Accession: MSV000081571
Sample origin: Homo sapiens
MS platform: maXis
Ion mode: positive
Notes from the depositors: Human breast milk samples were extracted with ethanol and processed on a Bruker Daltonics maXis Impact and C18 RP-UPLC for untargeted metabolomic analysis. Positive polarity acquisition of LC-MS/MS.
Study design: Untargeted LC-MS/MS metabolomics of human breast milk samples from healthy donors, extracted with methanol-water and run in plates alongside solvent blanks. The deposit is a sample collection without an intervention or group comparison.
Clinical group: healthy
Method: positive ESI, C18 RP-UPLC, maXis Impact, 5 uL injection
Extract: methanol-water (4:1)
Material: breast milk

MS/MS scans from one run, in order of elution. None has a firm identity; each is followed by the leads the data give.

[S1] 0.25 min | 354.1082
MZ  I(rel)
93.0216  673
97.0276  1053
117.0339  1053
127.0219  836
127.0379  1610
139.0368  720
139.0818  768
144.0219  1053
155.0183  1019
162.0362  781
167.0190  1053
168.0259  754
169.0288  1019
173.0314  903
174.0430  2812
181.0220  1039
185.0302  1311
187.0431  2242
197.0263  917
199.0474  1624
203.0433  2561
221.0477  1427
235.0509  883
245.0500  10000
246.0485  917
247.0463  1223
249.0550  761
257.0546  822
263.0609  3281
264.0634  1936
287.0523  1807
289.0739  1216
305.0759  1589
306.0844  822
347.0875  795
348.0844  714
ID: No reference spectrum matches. Formula: undetermined. Neutral losses: C6H12O6 to 174.0430.

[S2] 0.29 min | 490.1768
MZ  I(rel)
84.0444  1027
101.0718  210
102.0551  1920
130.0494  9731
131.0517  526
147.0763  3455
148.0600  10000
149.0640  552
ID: Likely magnesium adduct ion: MgC17H30N4O11+.

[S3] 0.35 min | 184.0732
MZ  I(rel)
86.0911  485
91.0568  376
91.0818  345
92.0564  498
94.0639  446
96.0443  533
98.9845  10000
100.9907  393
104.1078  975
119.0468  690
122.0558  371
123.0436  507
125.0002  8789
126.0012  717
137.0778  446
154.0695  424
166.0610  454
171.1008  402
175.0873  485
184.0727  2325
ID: Ion formula C5H15NO4P+; adduct and structure open. This scan alone may not settle the call.
Fragment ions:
96.0443: C5H6NO+ loss of H9O3P
98.9845: H4O4P+ loss of C5H11N
104.1078: C5H14NO+ loss of HPO3
125.0002: C2H6O4P+ loss of C3H9N
184.0727: precursor

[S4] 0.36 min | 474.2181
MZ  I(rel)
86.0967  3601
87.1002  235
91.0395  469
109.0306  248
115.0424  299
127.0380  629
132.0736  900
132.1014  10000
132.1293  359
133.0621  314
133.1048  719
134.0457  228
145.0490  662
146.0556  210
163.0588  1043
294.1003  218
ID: Best ion formula, uncertain: C18H36NO13+. This ion alone may not settle the call.
Fragment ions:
86.0967: C5H12N+
91.0395: C3H7O3+
127.0380: C6H7O3+
132.1014: C6H14NO2+
145.0490: C6H9O4+
163.0588: C6H11O5+

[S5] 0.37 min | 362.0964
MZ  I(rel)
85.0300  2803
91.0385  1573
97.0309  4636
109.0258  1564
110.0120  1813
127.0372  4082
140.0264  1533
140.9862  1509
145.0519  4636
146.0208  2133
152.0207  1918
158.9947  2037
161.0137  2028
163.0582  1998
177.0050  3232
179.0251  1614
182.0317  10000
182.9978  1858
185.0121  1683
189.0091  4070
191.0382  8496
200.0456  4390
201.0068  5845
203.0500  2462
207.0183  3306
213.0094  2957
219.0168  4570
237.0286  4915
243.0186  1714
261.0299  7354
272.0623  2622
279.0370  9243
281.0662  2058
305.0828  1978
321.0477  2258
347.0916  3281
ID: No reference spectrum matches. Formula: undetermined. Neutral losses: C6H10O5 to 200.0456, C6H12O6 to 182.0317. Small ions: 91.0385 C3H7O3+.

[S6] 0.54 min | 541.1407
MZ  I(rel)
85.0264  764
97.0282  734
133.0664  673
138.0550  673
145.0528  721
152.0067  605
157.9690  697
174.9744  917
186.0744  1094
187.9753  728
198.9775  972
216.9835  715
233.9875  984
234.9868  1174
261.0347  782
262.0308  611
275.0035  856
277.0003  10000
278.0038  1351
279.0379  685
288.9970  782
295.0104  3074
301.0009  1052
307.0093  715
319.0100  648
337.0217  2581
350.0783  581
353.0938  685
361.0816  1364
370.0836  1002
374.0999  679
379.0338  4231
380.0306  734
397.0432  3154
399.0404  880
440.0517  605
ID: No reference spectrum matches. Candidate ion formulas, none certain: C17H31N2NaO14P+ (100% of fragment height).

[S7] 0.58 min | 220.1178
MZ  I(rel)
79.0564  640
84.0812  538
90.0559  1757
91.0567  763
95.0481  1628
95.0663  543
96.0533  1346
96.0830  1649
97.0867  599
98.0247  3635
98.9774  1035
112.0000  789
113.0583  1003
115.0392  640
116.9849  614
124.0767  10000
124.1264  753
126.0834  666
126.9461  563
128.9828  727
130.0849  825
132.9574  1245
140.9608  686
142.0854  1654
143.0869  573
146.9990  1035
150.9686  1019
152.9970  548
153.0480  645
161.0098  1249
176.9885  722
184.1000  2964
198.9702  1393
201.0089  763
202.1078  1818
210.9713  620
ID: Ion C9H18NO5+, likely [M+H]+ of C9H17NO5; structure open.
Ranked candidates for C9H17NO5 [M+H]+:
38% pantothenic acid, CC(C)(CO)C(O)C(=O)NCCC(=O)O
62% none of these
Fragment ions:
84.0812: C5H10N+
90.0559: C3H8NO2+
95.0481: C6H7O+
98.0247: C4H4NO2+
115.0392: C5H7O3+
124.0767: C7H10NO+ loss of C2H8O4
130.0849: C6H12NO2+ loss of C3H6O3
142.0854: C7H12NO2+ loss of C2H6O3
202.1078: C9H16NO4+ loss of H2O

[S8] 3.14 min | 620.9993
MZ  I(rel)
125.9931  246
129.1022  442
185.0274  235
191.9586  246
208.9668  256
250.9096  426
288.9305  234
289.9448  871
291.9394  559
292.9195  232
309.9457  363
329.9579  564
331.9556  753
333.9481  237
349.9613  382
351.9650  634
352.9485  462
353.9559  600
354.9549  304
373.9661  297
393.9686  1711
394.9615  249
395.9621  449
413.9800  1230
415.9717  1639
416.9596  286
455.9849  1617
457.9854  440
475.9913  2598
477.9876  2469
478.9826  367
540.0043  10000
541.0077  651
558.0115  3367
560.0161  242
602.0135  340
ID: Reads as inorganic or metal-containing ion.

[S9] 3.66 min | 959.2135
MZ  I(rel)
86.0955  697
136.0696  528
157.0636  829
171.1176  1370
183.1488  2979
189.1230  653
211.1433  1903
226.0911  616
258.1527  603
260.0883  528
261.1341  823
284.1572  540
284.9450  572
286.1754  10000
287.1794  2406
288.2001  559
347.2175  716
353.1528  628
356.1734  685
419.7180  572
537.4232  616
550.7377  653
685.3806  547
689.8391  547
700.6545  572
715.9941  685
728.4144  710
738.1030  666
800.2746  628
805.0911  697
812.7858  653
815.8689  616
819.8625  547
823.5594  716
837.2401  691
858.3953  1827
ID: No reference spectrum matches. Formula: undetermined. Small ions: 171.1176 C13H15+, 86.0955 C5H12N+.

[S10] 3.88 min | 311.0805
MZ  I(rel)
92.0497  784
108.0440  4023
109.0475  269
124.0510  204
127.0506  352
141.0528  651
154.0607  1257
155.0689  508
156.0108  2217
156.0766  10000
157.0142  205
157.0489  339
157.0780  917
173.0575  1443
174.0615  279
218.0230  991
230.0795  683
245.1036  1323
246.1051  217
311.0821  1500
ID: [M+H]+ of C12H14N4O4S, probably Sulfadimethoxine, COc1cc(NS(=O)(=O)c2ccc(N)cc2)nc(OC)n1.
Ranked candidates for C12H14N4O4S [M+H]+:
78% Sulfadimethoxine, COc1cc(NS(=O)(=O)c2ccc(N)cc2)nc(OC)n1
9% sulphamoprine, COc1cc(OC)nc(NS(=O)(=O)c2ccc(N)cc2)n1
5% Sulfadoxine, COc1ncnc(NS(=O)(=O)c2ccc(N)cc2)c1OC
8% none of these
Fragment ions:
92.0497: C6H6N+
108.0440: C6H6NO+
154.0607: C6H8N3O2+
156.0108: C6H6NO2S+
156.0766: C6H10N3O2+
218.0230: C6H8N3O4S+ loss of C6H7N
245.1036: C12H13N4O2+ loss of H2O2S
311.0821: precursor

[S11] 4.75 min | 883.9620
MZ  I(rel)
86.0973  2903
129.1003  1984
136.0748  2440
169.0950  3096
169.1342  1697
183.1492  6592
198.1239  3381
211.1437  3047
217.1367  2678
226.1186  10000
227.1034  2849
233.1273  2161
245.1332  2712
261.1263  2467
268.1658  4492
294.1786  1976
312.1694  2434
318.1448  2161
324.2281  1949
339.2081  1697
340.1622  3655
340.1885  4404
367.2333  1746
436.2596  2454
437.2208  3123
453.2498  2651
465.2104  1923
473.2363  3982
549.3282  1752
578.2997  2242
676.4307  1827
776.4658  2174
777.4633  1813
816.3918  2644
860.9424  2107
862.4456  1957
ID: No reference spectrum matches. Formula: undetermined. Small ions: 86.0973 C5H12N+. Often a marker: 86.0973 (leucine or isoleucine immonium); isomers are possible.

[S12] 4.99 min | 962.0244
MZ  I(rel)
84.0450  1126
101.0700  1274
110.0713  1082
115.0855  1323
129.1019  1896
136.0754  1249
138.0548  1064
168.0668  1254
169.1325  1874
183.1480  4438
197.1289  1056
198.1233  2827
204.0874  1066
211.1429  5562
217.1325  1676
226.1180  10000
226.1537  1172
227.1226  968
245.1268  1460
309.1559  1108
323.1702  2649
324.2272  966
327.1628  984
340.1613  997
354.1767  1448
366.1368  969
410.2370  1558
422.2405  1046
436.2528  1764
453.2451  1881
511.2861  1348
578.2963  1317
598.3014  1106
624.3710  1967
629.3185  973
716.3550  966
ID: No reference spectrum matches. Formula: undetermined. Small ions: 115.0855 C5H11N2O+, 101.0700 C4H9N2O+, 84.0450 C4H6NO+.

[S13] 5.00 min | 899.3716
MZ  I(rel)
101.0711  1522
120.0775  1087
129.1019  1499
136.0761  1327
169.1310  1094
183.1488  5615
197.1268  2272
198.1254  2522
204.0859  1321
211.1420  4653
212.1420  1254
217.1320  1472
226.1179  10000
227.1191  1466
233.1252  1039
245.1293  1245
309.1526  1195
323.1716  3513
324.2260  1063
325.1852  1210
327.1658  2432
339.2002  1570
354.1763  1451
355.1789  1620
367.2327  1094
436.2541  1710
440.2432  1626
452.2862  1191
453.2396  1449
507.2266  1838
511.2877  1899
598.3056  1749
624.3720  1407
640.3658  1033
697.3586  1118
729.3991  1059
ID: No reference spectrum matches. Formula: undetermined. Small ions: 101.0711 C4H9N2O+.

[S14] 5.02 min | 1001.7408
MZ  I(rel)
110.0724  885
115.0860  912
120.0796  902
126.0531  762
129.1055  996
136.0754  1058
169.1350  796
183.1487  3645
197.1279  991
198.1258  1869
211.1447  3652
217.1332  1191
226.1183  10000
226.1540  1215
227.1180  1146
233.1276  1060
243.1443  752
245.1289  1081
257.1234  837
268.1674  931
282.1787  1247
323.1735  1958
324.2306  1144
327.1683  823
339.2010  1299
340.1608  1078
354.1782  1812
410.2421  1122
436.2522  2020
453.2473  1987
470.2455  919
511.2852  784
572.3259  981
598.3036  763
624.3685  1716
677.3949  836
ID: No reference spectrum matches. Formula: undetermined. Small ions: 169.1350 C9H17N2O+, 115.0860 C5H11N2O+.

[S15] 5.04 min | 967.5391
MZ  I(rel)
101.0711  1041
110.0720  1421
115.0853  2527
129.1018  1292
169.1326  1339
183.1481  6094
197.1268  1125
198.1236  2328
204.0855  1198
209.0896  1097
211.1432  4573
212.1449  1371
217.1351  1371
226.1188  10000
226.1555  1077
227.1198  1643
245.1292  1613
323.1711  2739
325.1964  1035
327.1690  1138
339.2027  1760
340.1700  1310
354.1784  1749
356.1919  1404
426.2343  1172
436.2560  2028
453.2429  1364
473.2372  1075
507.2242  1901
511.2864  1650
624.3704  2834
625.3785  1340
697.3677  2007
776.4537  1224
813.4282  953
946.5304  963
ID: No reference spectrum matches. Formula: undetermined. Small ions: 115.0853 C5H11N2O+, 101.0711 C4H9N2O+.

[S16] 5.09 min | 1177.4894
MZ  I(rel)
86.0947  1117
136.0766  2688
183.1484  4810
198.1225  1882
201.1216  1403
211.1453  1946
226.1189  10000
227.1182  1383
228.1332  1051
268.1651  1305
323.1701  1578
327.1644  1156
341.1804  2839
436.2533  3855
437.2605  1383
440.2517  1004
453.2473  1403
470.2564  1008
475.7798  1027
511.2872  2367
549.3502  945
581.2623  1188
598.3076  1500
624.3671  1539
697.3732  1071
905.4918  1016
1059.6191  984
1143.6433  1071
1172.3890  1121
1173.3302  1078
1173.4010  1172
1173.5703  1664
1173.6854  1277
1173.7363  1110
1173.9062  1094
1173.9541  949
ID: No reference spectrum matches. Formula: undetermined. Small ions: 136.0766 C8H10NO+. Often a marker: 136.0766 (tyrosine immonium); isomers are possible.
